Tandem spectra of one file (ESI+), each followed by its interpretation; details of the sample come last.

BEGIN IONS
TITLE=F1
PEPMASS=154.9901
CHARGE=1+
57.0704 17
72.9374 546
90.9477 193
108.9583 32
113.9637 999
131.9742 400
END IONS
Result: Likely inorganic or metal-containing ion. RT 8.0 min.

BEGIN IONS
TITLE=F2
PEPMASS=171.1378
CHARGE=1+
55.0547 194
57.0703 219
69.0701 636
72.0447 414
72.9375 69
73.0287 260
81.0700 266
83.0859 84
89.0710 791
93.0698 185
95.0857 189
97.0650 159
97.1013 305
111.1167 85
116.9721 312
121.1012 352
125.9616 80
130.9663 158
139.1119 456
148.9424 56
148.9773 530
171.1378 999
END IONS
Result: Neutral losses: CH4O to 139.1119, C2H4O2 to 111.1167. Ion formula C10H19O2+; adduct and structure open. RT 8.0 min.

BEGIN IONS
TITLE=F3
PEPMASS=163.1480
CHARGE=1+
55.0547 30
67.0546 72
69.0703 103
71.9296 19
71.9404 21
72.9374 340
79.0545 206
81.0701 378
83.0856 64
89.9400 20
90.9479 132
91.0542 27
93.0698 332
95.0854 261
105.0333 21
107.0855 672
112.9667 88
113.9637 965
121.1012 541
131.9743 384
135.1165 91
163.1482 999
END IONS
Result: Neutral losses: C3H6 to 121.1012, C4H8 to 107.0855, C5H8 to 95.0854. Ion formula C12H19+; adduct and structure open. RT 8.0 min.

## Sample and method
Source: Mus musculus
Instrument: Q Exactive
This injection: material: feces; social defeat: SD; latitude and longitude as deposited: 40.10 N, 107.25 W; method: C18 reverse phase, positive mode, Q Exactive; strain: C57BL/6N; time: day -1; setting: normal light:dark cycle; treatment: vehicle (borate-buffered saline)
Study: ONR Primary - Stool
